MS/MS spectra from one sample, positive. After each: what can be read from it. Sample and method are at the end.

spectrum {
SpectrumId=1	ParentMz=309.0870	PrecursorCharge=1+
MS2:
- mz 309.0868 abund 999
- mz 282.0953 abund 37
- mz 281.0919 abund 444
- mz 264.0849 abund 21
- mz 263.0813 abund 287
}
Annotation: Likely Flazin, O=C(O)c1cc2c([nH]c3ccccc32)c(-c2ccc(CO)o2)n1 (C17H12N2O4, [M+H]+). Retention 241 s.
Structure candidates for C17H12N2O4 [M+H]+, most likely first: Flazin, O=C(O)c1cc2c([nH]c3ccccc32)c(-c2ccc(CO)o2)n1 76%; not listed 24%
Assigned peaks: 263.0813 C16H11N2O2+ (CH2O2 lost); 281.0919 C16H13N2O3+ (CO lost); 309.0868 precursor

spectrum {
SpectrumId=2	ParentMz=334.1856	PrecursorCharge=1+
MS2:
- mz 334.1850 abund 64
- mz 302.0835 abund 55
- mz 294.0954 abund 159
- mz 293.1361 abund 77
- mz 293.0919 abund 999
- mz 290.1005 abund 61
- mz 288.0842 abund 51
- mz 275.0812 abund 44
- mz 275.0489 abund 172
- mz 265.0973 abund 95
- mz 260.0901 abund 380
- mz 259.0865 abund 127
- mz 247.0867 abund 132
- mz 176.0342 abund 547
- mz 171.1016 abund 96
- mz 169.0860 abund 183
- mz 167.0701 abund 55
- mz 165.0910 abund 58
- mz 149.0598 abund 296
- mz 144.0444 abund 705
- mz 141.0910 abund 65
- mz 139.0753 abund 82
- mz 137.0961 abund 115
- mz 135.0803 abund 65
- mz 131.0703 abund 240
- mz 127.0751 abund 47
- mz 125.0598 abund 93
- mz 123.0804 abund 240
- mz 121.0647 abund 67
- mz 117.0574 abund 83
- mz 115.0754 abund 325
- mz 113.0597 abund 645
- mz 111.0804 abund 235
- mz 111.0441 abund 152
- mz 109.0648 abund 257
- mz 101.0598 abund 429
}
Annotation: Ion formula probably C15H28NO7+. A better scan would help confirm this. Retention 271 s.
Assigned peaks: 101.0598 C5H9O2+; 109.0648 C7H9O+; 111.0441 C6H7O2+; 111.0804 C7H11O+; 113.0597 C6H9O2+; 115.0754 C6H11O2+; 121.0647 C8H9O+; 123.0804 C8H11O+; 125.0598 C7H9O2+; 127.0751 C7H11O2+; 131.0703 C6H11O3+; 135.0803 C9H11O+; 137.0961 C9H13O+; 139.0753 C8H11O2+; 141.0910 C8H13O2+; 149.0598 C9H9O2+; 165.0910 C10H13O2+; 167.0701 C9H11O3+; 169.0860 C9H13O3+; 171.1016 C9H15O3+; 176.0342 C9H6NO3+; 260.0901 C11H16O7+•; 334.1850 precursor

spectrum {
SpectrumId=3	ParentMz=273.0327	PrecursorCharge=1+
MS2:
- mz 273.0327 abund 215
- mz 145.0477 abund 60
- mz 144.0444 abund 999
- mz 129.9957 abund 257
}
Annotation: Likely Indolokine A5, O=C(O)c1csc(C(=O)c2c[nH]c3ccccc23)n1 (C13H8N2O3S, [M+H]+). Likely class: Indoles and derivatives. Retention 283 s.
Structure candidates for C13H8N2O3S [M+H]+, most likely first: Indolokine A5, O=C(O)c1csc(C(=O)c2c[nH]c3ccccc23)n1 74%; 1H-indole-3-carbonyl 1,3-thiazole-4-carboxylate, O=C(OC(=O)c1c[nH]c2ccccc12)c1cscn1 3%; not listed 23%
Assigned peaks: 129.9957 C4H4NO2S+; 144.0444 C9H6NO+; 273.0327 precursor

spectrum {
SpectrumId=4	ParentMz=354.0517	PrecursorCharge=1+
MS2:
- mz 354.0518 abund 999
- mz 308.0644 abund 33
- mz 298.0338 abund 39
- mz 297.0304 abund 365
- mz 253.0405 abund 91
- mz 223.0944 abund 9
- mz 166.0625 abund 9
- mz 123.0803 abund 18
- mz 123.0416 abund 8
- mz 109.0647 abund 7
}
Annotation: C15H13N3NaO4S+; most likely C15H13N3O4S as [M+Na]+. No structure assigned. Likely class: Carboxylic acids and derivatives. Retention 253 s.
Structure candidates for C15H13N3O4S [M+Na]+, most likely first: Indolokine A2, O=C(O)CNC(=O)C1CSC(C(=O)c2c[nH]c3ccccc23)=N1 20%; Cc1nccc2c1sc1c(O)c(C(=O)NCC(=O)O)nc(C)c12 4%; not listed 76%
Assigned peaks: 253.0405 C12H10N2NaOS+; 297.0304 C13H10N2NaO3S+ (C2H3NO lost); 308.0644 C14H11N3NaO4+ (CH2S lost); 354.0518 precursor

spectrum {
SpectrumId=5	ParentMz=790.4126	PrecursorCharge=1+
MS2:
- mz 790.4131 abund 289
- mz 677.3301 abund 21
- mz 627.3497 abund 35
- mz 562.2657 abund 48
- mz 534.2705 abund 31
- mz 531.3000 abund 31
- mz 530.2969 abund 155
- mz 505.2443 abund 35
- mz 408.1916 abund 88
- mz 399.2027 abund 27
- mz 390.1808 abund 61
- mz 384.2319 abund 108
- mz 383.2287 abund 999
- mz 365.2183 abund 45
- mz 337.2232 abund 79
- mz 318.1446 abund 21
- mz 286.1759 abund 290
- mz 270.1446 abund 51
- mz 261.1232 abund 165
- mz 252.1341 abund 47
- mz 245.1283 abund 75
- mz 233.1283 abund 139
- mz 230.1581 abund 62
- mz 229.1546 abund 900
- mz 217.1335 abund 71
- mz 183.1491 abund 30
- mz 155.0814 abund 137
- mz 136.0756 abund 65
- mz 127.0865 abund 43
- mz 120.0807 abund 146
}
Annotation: [M+H]+ of C41H55N7O9; probably CCC(C)C(NC(=O)C1CCCN1C(=O)CNC(=O)C1CCCN1C(=O)C(Cc1ccccc1)NC(=O)C1CCCN1C(=O)C(N)Cc1ccc(O)cc1)C(=O)O or a near isomer. Retention 227 s.
Structure candidates for C41H55N7O9 [M+H]+, most likely first: CCC(C)C(NC(=O)C1CCCN1C(=O)CNC(=O)C1CCCN1C(=O)C(Cc1ccccc1)NC(=O)C1CCCN1C(=O)C(N)Cc1ccc(O)cc1)C(=O)O 72%; not listed 28%
Assigned peaks: 120.0807 C8H10N+; 127.0865 C6H11N2O+; 136.0756 C8H10NO+; 155.0814 C7H11N2O2+; 217.1335 C13H17N2O+; 229.1546 C11H21N2O3+; 233.1283 C13H17N2O2+; 245.1283 C14H17N2O2+; 252.1341 C12H18N3O3+; 261.1232 C14H17N2O3+; 270.1446 C12H20N3O4+; 390.1808 C23H24N3O3+; 530.2969 C27H40N5O6+; 562.2657 C30H36N5O6+; 790.4131 precursor

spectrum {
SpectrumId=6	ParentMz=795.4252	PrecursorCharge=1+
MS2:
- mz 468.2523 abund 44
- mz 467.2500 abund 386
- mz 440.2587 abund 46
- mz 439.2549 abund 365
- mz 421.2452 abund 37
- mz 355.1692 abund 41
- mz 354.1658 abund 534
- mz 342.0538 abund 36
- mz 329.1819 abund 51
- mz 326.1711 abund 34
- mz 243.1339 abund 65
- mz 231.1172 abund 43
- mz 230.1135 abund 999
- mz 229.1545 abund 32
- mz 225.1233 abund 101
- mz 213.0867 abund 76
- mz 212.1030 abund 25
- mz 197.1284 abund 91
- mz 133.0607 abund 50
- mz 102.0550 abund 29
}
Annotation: C36H59N8O12+; most likely C36H58N8O12 as [M+H]+. No structure assigned. Retention 209 s.
Structure candidates for C36H58N8O12 [M+H]+, most likely first: CCC(C)C(NC(=O)C(CCC(=O)O)NC(=O)C(CC(C)C)NC(=O)C1CCC(=O)N1)C(=O)NC(C(=O)N1CCCC1C(=O)NC(CC(N)=O)C(=O)O)C(C)C (in silico) 8%; CCC(C)C(NC(=O)C1CCC(=O)N1)C(=O)NC(CCC(=O)O)C(=O)NC(C(=O)NC(C(=O)N1CCCC1C(=O)NC(CC(N)=O)C(=O)O)C(C)C)C(C)CC (in silico) 3%; not listed 89%
Assigned peaks: 133.0607 C4H9N2O3+; 197.1284 C10H17N2O2+; 213.0867 C9H13N2O4+; 225.1233 C11H17N2O3+; 230.1135 C9H16N3O4+; 243.1339 C11H19N2O4+

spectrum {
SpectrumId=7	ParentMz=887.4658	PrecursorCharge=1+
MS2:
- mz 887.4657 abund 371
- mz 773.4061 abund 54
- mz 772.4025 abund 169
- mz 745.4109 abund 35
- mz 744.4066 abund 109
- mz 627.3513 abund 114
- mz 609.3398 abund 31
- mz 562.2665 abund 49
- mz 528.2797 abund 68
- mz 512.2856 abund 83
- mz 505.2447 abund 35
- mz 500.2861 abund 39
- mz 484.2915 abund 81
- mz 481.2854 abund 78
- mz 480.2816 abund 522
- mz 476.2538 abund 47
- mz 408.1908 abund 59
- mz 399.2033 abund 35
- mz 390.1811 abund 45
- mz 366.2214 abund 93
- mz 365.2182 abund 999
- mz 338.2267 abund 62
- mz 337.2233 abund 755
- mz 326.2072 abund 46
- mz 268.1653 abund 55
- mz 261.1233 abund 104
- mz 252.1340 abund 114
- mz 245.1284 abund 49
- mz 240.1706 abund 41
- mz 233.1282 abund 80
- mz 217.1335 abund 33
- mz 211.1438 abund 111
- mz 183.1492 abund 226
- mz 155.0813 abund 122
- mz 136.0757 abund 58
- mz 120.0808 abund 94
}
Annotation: C46H63N8O10+; most likely C46H62N8O10 as [M+H]+. No structure assigned. Likely class: Carboxylic acids and derivatives. Retention 232 s.
Structure candidates for C46H62N8O10 [M+H]+, most likely first: CCC(C)C(NC(=O)C1CCCN1C(=O)CNC(=O)C1CCCN1C(=O)C(Cc1ccccc1)NC(=O)C1CCCN1C(=O)C(N)Cc1ccc(O)cc1)C(=O)N1CCCC1C(=O)O 30%; CC(C)CC(NC(=O)C1CCCN1C(=O)CNC(=O)C1CCCN1C(=O)C(Cc1ccccc1)NC(=O)C1CCCN1C(=O)C(N)Cc1ccc(O)cc1)C(=O)N1CCCC1C(=O)O (in silico) 3%; not listed 67%
Assigned peaks: 120.0808 C8H10N+; 136.0757 C8H10NO+; 155.0813 C7H11N2O2+; 183.1492 C10H19N2O+; 211.1438 C11H19N2O2+; 233.1282 C13H17N2O2+; 240.1706 C12H22N3O2+; 245.1284 C14H17N2O2+; 252.1340 C12H18N3O3+; 261.1233 C14H17N2O3+; 268.1653 C13H22N3O3+; 408.1908 C23H26N3O4+; 887.4657 precursor

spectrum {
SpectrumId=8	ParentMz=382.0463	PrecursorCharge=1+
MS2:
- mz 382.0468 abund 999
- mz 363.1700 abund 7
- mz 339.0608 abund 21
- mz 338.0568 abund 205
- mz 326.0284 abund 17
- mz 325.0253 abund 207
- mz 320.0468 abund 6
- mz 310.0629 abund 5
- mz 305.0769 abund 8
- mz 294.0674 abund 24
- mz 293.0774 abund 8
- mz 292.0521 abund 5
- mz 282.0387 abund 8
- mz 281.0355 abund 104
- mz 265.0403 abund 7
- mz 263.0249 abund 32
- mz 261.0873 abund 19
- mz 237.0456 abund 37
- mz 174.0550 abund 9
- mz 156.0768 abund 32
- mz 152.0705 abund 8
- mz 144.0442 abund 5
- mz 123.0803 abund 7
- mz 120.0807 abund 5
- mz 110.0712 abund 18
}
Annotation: Ion formula probably C16H13N3NaO5S+. Another ion of the same compound would help confirm this. Retention 212 s.
Assigned peaks: 110.0712 C5H8N3+; 237.0456 C12H10N2NaS+; 261.0873 C13H13N2O4+; 263.0249 C13H8N2NaOS+; 281.0355 C13H10N2NaO2S+; 294.0674 C14H13N3NaOS+ (C2O4 lost); 325.0253 C14H10N2NaO4S+ (C2H3NO lost); 338.0568 C15H13N3NaO3S+ (CO2 lost); 382.0468 precursor

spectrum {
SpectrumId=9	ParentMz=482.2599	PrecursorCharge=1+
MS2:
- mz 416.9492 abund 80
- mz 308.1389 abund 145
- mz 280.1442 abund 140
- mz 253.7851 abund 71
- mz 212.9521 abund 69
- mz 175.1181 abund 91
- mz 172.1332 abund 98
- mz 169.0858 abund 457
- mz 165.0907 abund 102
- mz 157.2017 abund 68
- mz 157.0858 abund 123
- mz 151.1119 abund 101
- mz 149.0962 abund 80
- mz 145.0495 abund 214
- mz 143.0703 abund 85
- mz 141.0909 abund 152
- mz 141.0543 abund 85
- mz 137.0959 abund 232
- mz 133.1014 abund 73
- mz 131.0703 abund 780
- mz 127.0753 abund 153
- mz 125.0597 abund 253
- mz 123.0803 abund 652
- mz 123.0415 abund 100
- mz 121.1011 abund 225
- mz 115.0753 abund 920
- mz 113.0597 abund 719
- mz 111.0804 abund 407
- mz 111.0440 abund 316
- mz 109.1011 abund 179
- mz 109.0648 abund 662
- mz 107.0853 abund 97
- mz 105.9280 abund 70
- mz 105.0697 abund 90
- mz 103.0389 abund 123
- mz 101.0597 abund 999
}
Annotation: Candidate ion formulas, none certain: C21H40NO11+ (score 0.85, explains 94%). Under C21H40NO11+: main product ions: 212.9521 C3HO11+, 172.1332 C9H18NO2+, 169.0858 C9H13O3+, 165.0907 C10H13O2+, 157.0858 C8H13O3+, 151.1119 C10H15O+, 149.0962 C10H13O+, 145.0495 C6H9O4+, 143.0703 C7H11O3+, 141.0909 C8H13O2+, 141.0543 C7H9O3+, 137.0959 C9H13O+, 133.1014 C10H13+, 131.0703 C6H11O3+, 127.0753 C7H11O2+, 125.0597 C7H9O2+, 123.0803 C8H11O+, 121.1011 C9H13+, 115.0753 C6H11O2+, 113.0597 C6H9O2+, 111.0804 C7H11O+, 111.0440 C6H7O2+, 109.1011 C8H13+, 109.0648 C7H9O+, 107.0853 C8H11+, 105.0697 C8H9+, 103.0389 C4H7O3+, 101.0597 C5H9O2+. Retention 292 s.

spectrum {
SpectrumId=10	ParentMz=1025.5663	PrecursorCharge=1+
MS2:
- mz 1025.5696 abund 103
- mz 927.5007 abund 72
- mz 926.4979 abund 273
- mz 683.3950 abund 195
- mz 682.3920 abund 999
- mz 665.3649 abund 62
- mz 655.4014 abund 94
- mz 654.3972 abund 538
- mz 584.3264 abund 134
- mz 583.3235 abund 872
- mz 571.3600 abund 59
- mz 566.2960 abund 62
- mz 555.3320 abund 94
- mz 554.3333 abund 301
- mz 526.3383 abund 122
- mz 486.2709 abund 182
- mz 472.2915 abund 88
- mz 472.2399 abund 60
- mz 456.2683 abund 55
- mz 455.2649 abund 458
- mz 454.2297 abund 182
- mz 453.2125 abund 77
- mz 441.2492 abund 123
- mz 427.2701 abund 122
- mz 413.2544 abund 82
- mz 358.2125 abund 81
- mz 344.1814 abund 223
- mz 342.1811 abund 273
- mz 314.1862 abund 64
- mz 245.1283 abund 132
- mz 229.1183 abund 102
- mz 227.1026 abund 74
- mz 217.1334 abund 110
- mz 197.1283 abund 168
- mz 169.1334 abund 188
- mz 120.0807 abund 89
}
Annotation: Ion formula probably C50H77N10O13+. Retention 228 s.
Assigned peaks: 120.0807 C8H10N+; 169.1334 C9H17N2O+; 197.1283 C10H17N2O2+; 217.1334 C13H17N2O+; 227.1026 C10H15N2O4+; 229.1183 C10H17N2O4+; 245.1283 C14H17N2O2+; 314.1862 C18H24N3O2+; 342.1811 C19H24N3O3+; 358.2125 C20H28N3O3+; 926.4979 C45H68N9O12+ (C5H9NO lost); 1025.5696 precursor

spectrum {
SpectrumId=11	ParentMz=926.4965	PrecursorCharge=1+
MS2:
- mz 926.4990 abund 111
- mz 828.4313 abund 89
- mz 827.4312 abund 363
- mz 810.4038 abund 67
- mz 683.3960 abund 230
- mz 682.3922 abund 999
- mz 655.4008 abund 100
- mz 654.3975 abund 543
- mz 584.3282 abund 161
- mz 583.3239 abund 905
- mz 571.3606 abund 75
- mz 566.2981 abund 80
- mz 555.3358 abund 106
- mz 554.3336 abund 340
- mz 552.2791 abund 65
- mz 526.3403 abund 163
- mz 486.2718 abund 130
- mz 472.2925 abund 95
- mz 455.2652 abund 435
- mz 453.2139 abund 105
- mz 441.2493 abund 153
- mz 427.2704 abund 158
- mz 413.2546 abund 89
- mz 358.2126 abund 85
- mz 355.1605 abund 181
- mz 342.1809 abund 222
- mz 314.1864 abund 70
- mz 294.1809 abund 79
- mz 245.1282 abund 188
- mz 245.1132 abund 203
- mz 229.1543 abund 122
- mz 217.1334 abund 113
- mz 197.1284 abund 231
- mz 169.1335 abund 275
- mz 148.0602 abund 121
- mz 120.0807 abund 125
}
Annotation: [M+H]+ of C45H67N9O12; a weak lead is CCC(C)C(NC(=O)C(Cc1ccccc1)NC(=O)C1CCCN1C(=O)C1CCCN1C(=O)C(N)C(C)C)C(=O)NC(CCC(N)=O)C(=O)N1CCCC1C(=O)NC(CCC(=O)O)C(=O)O or something close to it. Retention 209 s.
Assigned peaks: 120.0807 C8H10N+; 148.0602 C5H10NO4+; 169.1335 C9H17N2O+; 197.1284 C10H17N2O2+; 217.1334 C13H17N2O+; 229.1543 C11H21N2O3+; 245.1282 C14H17N2O2+; 294.1809 C15H24N3O3+; 314.1864 C18H24N3O2+; 342.1809 C19H24N3O3+; 358.2126 C20H28N3O3+; 810.4038 C40H56N7O11+; 827.4312 C40H59N8O11+ (C5H9NO lost); 828.4313 C44H58N7O9+ (CH10N2O3 lost); 926.4990 precursor

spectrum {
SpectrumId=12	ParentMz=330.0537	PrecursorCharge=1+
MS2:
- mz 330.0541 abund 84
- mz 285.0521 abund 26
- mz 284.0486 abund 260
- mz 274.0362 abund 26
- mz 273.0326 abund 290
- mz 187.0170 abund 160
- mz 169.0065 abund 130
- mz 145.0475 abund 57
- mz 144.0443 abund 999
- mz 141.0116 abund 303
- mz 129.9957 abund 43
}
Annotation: Likely Indolokine A3, O=C(O)CNC(=O)c1csc(C(=O)c2c[nH]c3ccccc23)n1 (C15H11N3O4S, [M+H]+). Likely class: Carboxylic acids and derivatives. Retention 274 s.
Structure candidates for C15H11N3O4S [M+H]+, most likely first: Indolokine A3, O=C(O)CNC(=O)c1csc(C(=O)c2c[nH]c3ccccc23)n1 78%; not listed 22%
Assigned peaks: 129.9957 C4H4NO2S+; 141.0116 C5H5N2OS+; 144.0443 C9H6NO+; 169.0065 C6H5N2O2S+; 273.0326 C13H9N2O3S+ (C2H3NO lost); 284.0486 C14H10N3O2S+ (CH2O2 lost); 330.0541 precursor

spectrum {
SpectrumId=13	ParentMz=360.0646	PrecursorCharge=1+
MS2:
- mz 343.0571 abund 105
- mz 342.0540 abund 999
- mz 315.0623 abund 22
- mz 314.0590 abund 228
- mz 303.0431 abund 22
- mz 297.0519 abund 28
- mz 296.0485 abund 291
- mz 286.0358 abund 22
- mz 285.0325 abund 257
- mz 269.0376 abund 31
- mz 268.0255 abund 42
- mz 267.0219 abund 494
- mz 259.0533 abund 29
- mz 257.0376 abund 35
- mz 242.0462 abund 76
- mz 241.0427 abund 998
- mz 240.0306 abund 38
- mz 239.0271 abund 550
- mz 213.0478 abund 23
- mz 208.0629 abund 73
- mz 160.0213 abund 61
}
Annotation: Likely Indolokine A8, O=C(O)CNC(=O)C1=NC(C(=O)O)=C(c2c[nH]c3ccccc23)SC1 (C16H13N3O5S, [M+H]+). Likely class: Carboxylic acids and derivatives. Retention 211 s.
Structure candidates for C16H13N3O5S [M+H]+, most likely first: Indolokine A8, O=C(O)CNC(=O)C1=NC(C(=O)O)=C(c2c[nH]c3ccccc23)SC1 74%; not listed 26%
Assigned peaks: 160.0213 C9H6NS+; 239.0271 C13H7N2OS+; 241.0427 C13H9N2OS+; 285.0325 C14H9N2O3S+ (C2H5NO2 lost); 296.0485 C15H10N3O2S+ (CH2O2 + H2O lost); 314.0590 C15H12N3O3S+ (CH2O2 lost); 342.0540 C16H12N3O4S+ (H2O lost)

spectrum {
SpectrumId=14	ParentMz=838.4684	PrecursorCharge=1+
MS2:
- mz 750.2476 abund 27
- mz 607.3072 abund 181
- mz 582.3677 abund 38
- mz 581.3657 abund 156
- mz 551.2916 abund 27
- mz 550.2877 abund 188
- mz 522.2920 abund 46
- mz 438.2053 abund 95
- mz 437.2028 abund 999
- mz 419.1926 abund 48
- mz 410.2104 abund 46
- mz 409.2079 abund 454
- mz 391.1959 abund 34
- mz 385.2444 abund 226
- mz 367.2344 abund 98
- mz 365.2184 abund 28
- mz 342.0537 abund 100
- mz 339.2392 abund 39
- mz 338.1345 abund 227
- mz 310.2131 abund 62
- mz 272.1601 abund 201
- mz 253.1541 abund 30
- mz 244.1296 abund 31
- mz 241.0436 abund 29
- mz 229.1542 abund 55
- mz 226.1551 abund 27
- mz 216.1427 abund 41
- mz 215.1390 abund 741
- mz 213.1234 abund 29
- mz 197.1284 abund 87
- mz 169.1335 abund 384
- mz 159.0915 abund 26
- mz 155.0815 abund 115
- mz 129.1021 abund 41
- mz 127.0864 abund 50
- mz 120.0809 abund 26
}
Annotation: Ion formula probably C38H64N9O12+. Another ion of the same compound would help confirm this. Retention 210 s.
Assigned peaks: 127.0864 C6H11N2O+; 155.0815 C7H11N2O2+; 169.1335 C9H17N2O+; 197.1284 C10H17N2O2+; 215.1390 C10H19N2O3+; 229.1542 C11H21N2O3+; 272.1601 C12H22N3O4+; 310.2131 C16H28N3O3+

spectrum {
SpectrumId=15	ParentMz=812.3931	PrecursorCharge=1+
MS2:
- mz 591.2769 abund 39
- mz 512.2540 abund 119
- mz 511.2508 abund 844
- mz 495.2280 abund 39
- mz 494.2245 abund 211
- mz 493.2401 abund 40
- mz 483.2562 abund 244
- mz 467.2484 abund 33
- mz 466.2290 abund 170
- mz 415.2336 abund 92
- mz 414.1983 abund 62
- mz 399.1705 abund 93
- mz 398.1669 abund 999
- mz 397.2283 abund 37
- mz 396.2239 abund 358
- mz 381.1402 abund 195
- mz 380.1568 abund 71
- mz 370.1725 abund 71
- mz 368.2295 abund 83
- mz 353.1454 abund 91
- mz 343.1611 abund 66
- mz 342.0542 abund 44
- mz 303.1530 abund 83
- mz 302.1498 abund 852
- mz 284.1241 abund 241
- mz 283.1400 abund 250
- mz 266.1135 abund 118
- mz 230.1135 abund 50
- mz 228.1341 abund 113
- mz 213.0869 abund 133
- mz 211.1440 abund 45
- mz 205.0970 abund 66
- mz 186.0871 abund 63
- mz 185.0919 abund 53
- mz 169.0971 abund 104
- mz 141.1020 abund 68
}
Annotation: C38H54N9O11+; most likely C38H53N9O11 as [M+H]+. No structure assigned. Retention 210 s.
Assigned peaks: 141.1020 C7H13N2O+; 169.0971 C8H13N2O2+; 185.0919 C8H13N2O3+; 186.0871 C7H12N3O3+; 205.0970 C11H13N2O2+; 211.1440 C11H19N2O2+; 213.0869 C9H13N2O4+; 228.1341 C10H18N3O3+; 230.1135 C9H16N3O4+; 302.1498 C16H20N3O3+

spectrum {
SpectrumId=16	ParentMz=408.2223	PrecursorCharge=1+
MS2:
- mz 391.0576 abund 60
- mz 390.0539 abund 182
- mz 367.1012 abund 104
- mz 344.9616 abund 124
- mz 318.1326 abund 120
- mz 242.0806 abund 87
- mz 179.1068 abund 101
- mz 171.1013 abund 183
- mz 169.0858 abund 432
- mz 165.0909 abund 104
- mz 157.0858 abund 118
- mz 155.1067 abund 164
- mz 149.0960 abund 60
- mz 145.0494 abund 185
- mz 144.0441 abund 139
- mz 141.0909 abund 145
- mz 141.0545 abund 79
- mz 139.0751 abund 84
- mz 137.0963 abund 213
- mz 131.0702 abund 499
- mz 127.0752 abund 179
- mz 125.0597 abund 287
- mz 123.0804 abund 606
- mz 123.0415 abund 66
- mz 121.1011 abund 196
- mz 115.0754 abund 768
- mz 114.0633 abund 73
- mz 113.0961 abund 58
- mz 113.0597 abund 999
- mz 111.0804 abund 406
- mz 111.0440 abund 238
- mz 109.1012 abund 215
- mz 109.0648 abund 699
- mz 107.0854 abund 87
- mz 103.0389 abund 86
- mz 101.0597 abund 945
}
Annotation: C18H34NO9+; most likely C18H30O9 as [M+NH4]+. No structure assigned. Retention 286 s.
Assigned peaks: 101.0597 C5H9O2+; 103.0389 C4H7O3+; 107.0854 C8H11+; 109.0648 C7H9O+; 109.1012 C8H13+; 111.0440 C6H7O2+; 111.0804 C7H11O+; 113.0597 C6H9O2+; 113.0961 C7H13O+; 115.0754 C6H11O2+; 121.1011 C9H13+; 123.0804 C8H11O+; 125.0597 C7H9O2+; 127.0752 C7H11O2+; 131.0702 C6H11O3+; 137.0963 C9H13O+; 139.0751 C8H11O2+; 141.0545 C7H9O3+; 141.0909 C8H13O2+; 145.0494 C6H9O4+; 149.0960 C10H13O+; 155.1067 C9H15O2+; 157.0858 C8H13O3+; 165.0909 C10H13O2+; 169.0858 C9H13O3+; 171.1013 C9H15O3+; 179.1068 C11H15O2+; 318.1326 C14H22O8+•

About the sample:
Sample origin: Streptomyces sp.
Mass spectrometer: Q Exactive
Study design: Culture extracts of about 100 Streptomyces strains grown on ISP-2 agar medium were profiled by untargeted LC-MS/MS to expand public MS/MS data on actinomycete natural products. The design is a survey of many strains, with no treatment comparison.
This injection: extract: methanol; material: culture extract; method: C18 reversed phase, positive mode DDA, Q Exactive; medium: ISP-2 agar; time: 14 days
Dataset: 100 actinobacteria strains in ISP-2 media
